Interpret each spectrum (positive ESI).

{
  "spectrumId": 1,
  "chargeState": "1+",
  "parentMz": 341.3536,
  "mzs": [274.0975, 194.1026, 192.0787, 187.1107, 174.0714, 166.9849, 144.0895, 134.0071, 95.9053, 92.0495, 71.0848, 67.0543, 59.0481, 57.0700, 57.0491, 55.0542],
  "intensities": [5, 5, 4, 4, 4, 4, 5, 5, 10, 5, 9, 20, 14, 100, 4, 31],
  "label": ["", "", "", "", "", "", "", "", "", "", "C5H11+", "C5H7+", "", "C4H9+", "", "C4H7+"]
}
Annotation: Best ion formula, uncertain: C21H45N2O+. This scan alone may not settle the call. RT = 8.1 min

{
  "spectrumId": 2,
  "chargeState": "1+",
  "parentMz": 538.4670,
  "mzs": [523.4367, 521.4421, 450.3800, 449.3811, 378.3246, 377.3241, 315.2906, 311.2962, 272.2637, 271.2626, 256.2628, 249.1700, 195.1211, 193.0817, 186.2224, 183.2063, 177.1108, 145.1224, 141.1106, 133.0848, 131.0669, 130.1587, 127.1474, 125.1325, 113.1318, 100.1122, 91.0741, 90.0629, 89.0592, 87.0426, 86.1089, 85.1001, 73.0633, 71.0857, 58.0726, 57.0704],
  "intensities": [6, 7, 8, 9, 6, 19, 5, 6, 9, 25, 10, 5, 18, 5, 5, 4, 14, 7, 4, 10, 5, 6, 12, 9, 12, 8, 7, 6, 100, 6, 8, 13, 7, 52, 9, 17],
  "label": ["", "C29H61O7+", "C24H52NO6+", "C25H53O6+", "", "C21H45O5+", "", "", "", "C17H35O2+", "C16H34NO+", "C12H25O5+", "", "", "C12H28N+", "", "", "C8H17O2+", "", "", "", "", "C9H19+", "C9H17+", "C8H17+", "", "", "", "", "", "", "", "", "C5H11+", "", "C4H9+"]
}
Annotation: Tentatively CCCCCCCCCCCCCCCCCOCCOCCOCCOCCOCCOCCO or a related isomer (C29H60O7, [M+NH4]+). Class: Organooxygen compounds. RT = 8.1 min.
Chance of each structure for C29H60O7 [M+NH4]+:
  0.29 CCCCCCCCCCCCCOCCOCCOCCOCCOCCOCCOCCCC
  0.10 CCCCCCCCCCCCCCCCCOCCOCCOCCOCCOCCOCCO
  0.61 something else

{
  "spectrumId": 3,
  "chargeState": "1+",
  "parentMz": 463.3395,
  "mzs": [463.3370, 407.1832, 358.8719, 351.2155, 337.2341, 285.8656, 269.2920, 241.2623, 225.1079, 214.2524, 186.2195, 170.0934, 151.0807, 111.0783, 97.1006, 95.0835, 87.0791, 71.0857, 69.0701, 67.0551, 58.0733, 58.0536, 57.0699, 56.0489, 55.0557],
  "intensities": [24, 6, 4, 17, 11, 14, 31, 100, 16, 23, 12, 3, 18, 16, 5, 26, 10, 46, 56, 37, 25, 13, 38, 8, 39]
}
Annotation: Fragments with one fitting formula: 97.1006 C7H13+, 71.0857 C5H11+, 69.0701 C5H9+, 57.0699 C4H9+, 56.0489 C3H6N+. RT = 8.1 min

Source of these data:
Source: Tunicata
MS platform: 6545 Q-TOF LC/MS
Preparation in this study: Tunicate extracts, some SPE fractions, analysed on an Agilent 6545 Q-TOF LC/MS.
Material: tunicate
Method: Agilent 6545 Q-TOF LC/MS
Title: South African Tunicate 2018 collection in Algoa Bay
